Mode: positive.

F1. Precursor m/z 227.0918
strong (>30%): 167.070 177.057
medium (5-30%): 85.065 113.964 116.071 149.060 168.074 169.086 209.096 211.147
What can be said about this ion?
Tentative composition C11H15O5+. Observed at 0.5 min.
Fragment ions: 169.086: C9H13O3+ loss of C2H2O2; 167.070: C9H11O3+ loss of C2H4O2; 149.060: C9H9O2+ loss of C2H6O3; 85.065: C5H9O+

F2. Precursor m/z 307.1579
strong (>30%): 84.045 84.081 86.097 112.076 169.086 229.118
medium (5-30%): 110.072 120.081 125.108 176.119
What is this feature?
Small ions: 125.108 C7H13N2+, 120.081 C8H10N+, 112.076 C6H10NO+, 86.097 C5H12N+, 84.081 C5H10N+, 84.045 C4H6NO+. Commonly read as 120.081 (phenylalanine immonium), 86.097 (leucine or isoleucine immonium), 84.081 (lysine or pipecolate immonium), though other structures fit. No confident formula. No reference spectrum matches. Observed at 0.5 min.

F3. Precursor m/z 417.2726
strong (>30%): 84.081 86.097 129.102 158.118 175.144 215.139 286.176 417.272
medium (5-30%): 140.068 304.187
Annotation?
Small ions: 86.097 C5H12N+, 84.081 C5H10N+. Commonly read as 86.097 (leucine or isoleucine immonium), 84.081 (lysine or pipecolate immonium), though other structures fit. No confident formula. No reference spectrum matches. Observed at 0.9 min.

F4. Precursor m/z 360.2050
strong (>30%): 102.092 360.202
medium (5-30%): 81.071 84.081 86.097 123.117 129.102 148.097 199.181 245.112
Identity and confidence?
Small ions: 148.097 C6H14NO3+, 123.117 C9H15+, 102.092 C5H12NO+, 86.097 C5H12N+, 84.081 C5H10N+. Commonly read as 86.097 (leucine or isoleucine immonium), though other structures fit. No confident formula. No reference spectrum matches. Observed at 1.4 min.

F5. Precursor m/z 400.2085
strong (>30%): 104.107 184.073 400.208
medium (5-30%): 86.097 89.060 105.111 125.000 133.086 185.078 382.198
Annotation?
A weak lead: LPC 8:0;O, C16H34NO8P, [M+H]+. Observed at 1.9 min.
Fragment ions: 400.208: C16H35NO8P+ precursor; 382.198: C16H33NO7P+ loss of H2O; 184.073: C5H15NO4P+; 133.086: C6H13O3+; 125.000: C2H6O4P+; 104.107: C5H14NO+; 89.060: C4H9O2+; 86.097: C5H12N+

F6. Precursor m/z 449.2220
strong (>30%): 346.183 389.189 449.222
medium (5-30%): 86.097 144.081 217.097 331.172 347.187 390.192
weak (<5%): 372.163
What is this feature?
Small ions: 144.081 C10H10N+, 86.097 C5H12N+. No confident formula. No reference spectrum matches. Observed at 1.7 min.

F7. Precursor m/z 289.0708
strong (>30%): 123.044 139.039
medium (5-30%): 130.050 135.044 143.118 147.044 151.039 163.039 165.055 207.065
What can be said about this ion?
C15H13O6+; most likely C15H12O6 as [M+H]+. No structure assigned. Observed at 1.7 min.
Fragment ions: 207.065: C11H11O4+ loss of C4H2O2; 165.055: C9H9O3+; 163.039: C9H7O3+; 151.039: C8H7O3+; 147.044: C9H7O2+; 139.039: C7H7O3+; 135.044: C8H7O2+; 123.044: C7H7O2+
Possible structures (probability): O=C1C=CC(C2Oc3cc(O)cc(O)c3CC2O)=CC1=O as [M+H]+: 0.18; Epigallocatechin, Oc1cc(O)c2c(c1)OC(c1cc(O)c(O)c(O)c1)C(O)C2 as [M+H-H2O]+: 0.05; Oc1ccc2c(c1)OC1c3c(O)cc(O)cc3OC2C1O as [M+H]+: 0.03; other: 0.74

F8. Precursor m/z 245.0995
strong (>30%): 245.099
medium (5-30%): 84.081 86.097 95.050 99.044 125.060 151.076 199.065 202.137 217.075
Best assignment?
Small ions: 95.050 C6H7O+, 84.081 C5H10N+. Commonly read as 84.081 (lysine or pipecolate immonium), though other structures fit. No confident formula. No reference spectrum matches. Observed at 1.2 min.

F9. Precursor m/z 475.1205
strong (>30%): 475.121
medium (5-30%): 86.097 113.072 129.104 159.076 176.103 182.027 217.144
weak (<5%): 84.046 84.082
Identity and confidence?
Small ions: 159.076 C6H11N2O3+, 86.097 C5H12N+. Commonly read as 86.097 (leucine or isoleucine immonium), though other structures fit. No confident formula. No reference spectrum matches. Observed at 1.5 min.

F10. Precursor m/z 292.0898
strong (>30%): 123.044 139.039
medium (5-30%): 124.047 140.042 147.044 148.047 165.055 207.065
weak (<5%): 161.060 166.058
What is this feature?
Tentatively epicatechin, Oc1cc(O)c2c(c1)OC(c1ccc(O)c(O)c1)C(O)C2 (C15H14O6, [M+H]+). What was isolated is the M+1 isotope of that ion. Observed at 1.7 min.

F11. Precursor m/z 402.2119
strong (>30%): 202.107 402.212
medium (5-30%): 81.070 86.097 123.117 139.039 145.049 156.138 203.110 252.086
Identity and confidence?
C19H32NO8+; most likely C19H31NO8 as [M+H]+. No structure assigned. Observed at 1.8 min.
Fragment ions: 402.212: C19H32NO8+ precursor; 202.107: C9H16NO4+; 156.138: C9H18NO+; 145.049: C6H9O4+; 139.039: C7H7O3+; 123.117: C9H15+; 86.097: C5H12N+; 81.070: C6H9+
Possible structures for C19H31NO8 [M+H]+ (probability): CC1(C)CC(OC(=O)CCC(=O)O)CC(C)(C)N1CCOC(=O)CCC(=O)O (in silico): 0.21; other: 0.79

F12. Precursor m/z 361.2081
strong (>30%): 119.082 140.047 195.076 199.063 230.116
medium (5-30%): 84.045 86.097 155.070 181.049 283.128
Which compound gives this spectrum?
C15H29N4O6+; most likely C15H28N4O6 as [M+H]+. No structure assigned. A better scan would help confirm this. Observed at 1.0 min.
Fragment ions: 283.128: C13H19N2O5+ loss of C2H10N2O; 199.063: C12H9NO2+•; 195.076: C9H11N2O3+; 181.049: C9H9O4+; 155.070: C8H11O3+; 140.047: C7H8O3+•; 119.082: C4H11N2O2+; 86.097: C5H12N+; 84.045: C4H6NO+

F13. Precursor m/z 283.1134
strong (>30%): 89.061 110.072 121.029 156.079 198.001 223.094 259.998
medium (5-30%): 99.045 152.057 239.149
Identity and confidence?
Precursor loses C2H4O2 to 223.094. Small ions: 99.045 C5H7O2+. No confident formula. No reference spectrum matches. Observed at 0.9 min.

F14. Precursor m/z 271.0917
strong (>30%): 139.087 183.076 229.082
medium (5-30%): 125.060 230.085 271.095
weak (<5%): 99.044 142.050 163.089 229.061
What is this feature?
[M+Na]+ of C9H16N2O6; a weak lead is Tetrahydrouridine, O=C1NC(O)CCN1C1OC(CO)C(O)C1O or something close to it. A better scan would help confirm this. Observed at 1.6 min.
Fragment ions: 229.082: C9H13N2O5+ loss of H3NaO; 183.076: C8H11N2O3+ loss of CH5NaO3; 142.050: C6H8NO3+; 139.087: C7H11N2O+; 125.060: C7H9O2+
Possible structures for C9H16N2O6 [M+Na]+ (probability): Tetrahydrouridine, O=C1NC(O)CCN1C1OC(CO)C(O)C1O: 0.29; other: 0.71

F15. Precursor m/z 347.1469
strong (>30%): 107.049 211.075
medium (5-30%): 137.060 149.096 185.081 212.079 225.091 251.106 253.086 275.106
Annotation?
[M+H]+ of C19H22O6; a weak lead is Oc1ccc2cc1-c1cc(ccc1O)CC(O)C(O)CC(O)C(O)C2 or something close to it. Observed at 2.2 min.
Fragment ions: 275.106: C19H15O2+ loss of H8O4; 253.086: C16H13O3+ loss of C3H10O3; 251.106: C17H15O2+ loss of C2H8O4; 225.091: C15H13O2+; 211.075: C14H11O2+; 185.081: C9H13O4+; 149.096: C10H13O+; 137.060: C8H9O2+; 107.049: C7H7O+
Possible structures for C19H22O6 [M+H]+ (probability): Oc1ccc2cc1-c1cc(ccc1O)CC(O)C(O)CC(O)C(O)C2: 0.35; Oc1ccc2cc1-c1cc(ccc1O)CC(O)C(O)C(O)CC(O)C2: 0.10; other: 0.55

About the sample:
Source: Homo sapiens
Mass spectrometer: Q Exactive
Material: skin swab
Dataset: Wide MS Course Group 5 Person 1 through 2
